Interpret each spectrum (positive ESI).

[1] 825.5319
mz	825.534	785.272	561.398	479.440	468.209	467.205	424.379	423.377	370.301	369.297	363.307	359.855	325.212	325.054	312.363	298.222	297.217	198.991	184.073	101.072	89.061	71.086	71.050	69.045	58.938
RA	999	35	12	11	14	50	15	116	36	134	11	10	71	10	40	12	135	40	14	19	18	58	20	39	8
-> Small ions: 101.072 C4H9N2O+, 89.061 C4H9O2+, 71.050 C4H7O+, 69.045 C3H5N2+. tR 1378 s.

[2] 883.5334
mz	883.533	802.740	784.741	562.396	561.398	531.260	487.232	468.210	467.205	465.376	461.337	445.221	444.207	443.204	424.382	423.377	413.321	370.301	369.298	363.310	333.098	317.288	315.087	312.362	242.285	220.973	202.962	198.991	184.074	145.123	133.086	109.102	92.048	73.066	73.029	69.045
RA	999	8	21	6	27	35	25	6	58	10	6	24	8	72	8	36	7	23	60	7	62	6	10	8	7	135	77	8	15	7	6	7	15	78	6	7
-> Small ions: 145.123 C8H17O2+, 109.102 C8H13+, 73.066 C4H9O+, 69.045 C3H5N2+. tR 1365 s.

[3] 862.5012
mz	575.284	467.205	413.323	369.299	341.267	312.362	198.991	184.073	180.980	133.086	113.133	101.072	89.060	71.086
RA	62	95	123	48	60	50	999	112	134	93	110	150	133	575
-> Small ions: 133.086 C6H13O3+, 113.133 C8H17+, 101.072 C4H9N2O+, 89.060 C4H9O2+, 71.086 C5H11+. tR 1378 s.

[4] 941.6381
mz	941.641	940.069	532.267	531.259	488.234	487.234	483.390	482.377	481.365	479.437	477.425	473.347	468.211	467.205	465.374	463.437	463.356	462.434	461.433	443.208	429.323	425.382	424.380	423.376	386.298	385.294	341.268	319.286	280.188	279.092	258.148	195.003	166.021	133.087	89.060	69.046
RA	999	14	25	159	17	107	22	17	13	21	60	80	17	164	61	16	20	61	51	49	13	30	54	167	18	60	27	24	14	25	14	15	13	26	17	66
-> Small ions: 133.087 C6H13O3+, 89.060 C4H9O2+, 69.046 C3H5N2+. Often a marker: 133.087 (polyethylene glycol unit); isomers are possible. tR 1354 s.

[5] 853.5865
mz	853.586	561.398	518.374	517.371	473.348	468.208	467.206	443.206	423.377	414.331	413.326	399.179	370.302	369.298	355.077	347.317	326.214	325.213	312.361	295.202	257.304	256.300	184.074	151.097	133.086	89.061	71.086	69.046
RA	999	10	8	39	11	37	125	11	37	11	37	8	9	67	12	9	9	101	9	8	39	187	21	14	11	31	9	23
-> Small ions: 133.086 C6H13O3+, 89.061 C4H9O2+, 69.046 C3H5N2+. Often a marker: 89.061 (polyethylene glycol unit); isomers are possible. tR 1371 s.

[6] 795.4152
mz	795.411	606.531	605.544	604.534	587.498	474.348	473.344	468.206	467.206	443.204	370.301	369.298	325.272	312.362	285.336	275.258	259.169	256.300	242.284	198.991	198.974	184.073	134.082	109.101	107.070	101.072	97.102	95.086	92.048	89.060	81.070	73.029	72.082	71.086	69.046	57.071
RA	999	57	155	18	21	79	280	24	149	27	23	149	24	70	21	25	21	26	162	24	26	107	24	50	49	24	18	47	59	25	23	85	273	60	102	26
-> Small ions: 134.082 C5H12NO3+, 109.101 C8H13+, 107.070 C4H11O3+, 101.072 C4H9N2O+, 97.102 C7H13+, 95.086 C7H11+, 89.060 C4H9O2+, 81.070 C6H9+, 73.029 C3H5O2+, 72.082 C4H10N+, 71.086 C5H11+, 69.046 C3H5N2+, 57.071 C4H9+. tR 1371 s.

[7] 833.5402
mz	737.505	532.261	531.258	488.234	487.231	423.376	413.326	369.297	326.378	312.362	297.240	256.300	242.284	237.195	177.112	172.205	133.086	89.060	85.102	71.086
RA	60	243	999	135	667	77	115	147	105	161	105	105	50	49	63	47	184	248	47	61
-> Small ions: 133.086 C6H13O3+, 89.060 C4H9O2+, 71.086 C5H11+. Often a marker: 133.086 (polyethylene glycol unit), 89.060 (polyethylene glycol unit); isomers are possible. tR 1358 s.

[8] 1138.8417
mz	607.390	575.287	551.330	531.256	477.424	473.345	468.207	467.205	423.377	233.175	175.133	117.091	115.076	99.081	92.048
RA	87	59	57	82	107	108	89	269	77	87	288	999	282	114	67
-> Small ions: 117.091 C6H13O2+, 115.076 C6H11O2+, 99.081 C6H11O+. tR 1363 s.

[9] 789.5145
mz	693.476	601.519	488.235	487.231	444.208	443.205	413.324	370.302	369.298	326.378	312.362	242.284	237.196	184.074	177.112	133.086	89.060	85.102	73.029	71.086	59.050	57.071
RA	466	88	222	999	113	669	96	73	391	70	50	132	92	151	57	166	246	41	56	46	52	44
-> Small ions: 133.086 C6H13O3+, 89.060 C4H9O2+, 73.029 C3H5O2+, 59.050 C3H7O+. Often a marker: 133.086 (polyethylene glycol unit), 89.060 (polyethylene glycol unit); isomers are possible. tR 1370 s.

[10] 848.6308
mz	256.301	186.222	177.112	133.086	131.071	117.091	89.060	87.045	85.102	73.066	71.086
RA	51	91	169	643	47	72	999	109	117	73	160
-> Small ions: 133.086 C6H13O3+, 117.091 C6H13O2+, 89.060 C4H9O2+, 87.045 C4H7O2+, 85.102 C6H13+, 73.066 C4H9O+, 71.086 C5H11+. Often a marker: 133.086 (polyethylene glycol unit), 89.060 (polyethylene glycol unit); isomers are possible. tR 1371 s.

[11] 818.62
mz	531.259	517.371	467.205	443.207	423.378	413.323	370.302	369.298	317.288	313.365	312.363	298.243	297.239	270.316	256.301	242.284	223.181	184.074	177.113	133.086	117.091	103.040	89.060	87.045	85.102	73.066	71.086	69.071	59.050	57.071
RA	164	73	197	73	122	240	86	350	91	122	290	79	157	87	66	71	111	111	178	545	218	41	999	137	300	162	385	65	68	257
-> Small ions: 133.086 C6H13O3+, 117.091 C6H13O2+, 89.060 C4H9O2+, 87.045 C4H7O2+, 85.102 C6H13+, 73.066 C4H9O+, 71.086 C5H11+, 69.071 C5H9+, 59.050 C3H7O+. Often a marker: 133.086 (polyethylene glycol unit), 89.060 (polyethylene glycol unit); isomers are possible. tR 1370 s.

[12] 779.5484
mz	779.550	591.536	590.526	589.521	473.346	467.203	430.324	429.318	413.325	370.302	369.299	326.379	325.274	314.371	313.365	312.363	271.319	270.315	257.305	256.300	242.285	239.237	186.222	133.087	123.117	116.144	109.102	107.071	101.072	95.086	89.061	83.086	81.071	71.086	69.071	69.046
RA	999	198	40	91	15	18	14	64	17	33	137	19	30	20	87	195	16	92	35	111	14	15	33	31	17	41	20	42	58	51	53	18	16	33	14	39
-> Small ions: 133.087 C6H13O3+, 123.117 C9H15+, 116.144 C7H18N+, 109.102 C8H13+, 107.071 C4H11O3+, 101.072 C4H9N2O+, 95.086 C7H11+, 83.086 C6H11+, 81.071 C6H9+, 71.086 C5H11+, 69.071 C5H9+. Often a marker: 133.087 (polyethylene glycol unit); isomers are possible. tR 1364 s.

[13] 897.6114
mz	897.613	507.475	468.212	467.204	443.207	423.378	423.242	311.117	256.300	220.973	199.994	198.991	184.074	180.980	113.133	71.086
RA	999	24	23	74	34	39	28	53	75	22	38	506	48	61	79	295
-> Small ions: 113.133 C8H17+, 71.086 C5H11+. tR 1375 s.

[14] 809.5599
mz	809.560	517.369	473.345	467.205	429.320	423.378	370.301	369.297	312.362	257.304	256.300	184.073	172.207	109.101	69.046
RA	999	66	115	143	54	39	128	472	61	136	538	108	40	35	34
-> Small ions: 172.207 C11H26N+, 109.101 C8H13+, 69.046 C3H5N2+. tR 1363 s.

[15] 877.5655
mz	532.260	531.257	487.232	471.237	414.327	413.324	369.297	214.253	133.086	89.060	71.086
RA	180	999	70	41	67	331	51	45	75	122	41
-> Small ions: 133.086 C6H13O3+, 89.060 C4H9O2+. tR 1375 s.

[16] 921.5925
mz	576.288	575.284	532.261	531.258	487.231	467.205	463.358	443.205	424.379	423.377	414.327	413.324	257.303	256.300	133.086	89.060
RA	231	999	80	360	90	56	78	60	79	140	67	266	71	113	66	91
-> Small ions: 133.086 C6H13O3+, 89.060 C4H9O2+. tR 1363 s.

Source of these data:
Species: Nostoc punctiforme
Acquired on: Q Exactive
Preparation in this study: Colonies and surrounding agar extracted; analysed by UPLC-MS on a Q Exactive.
Run details: strain: ATCC 29133 (PCC 73102); genotype: pks2 knockout
Title: Nostoc punctiforme ATCC 29133
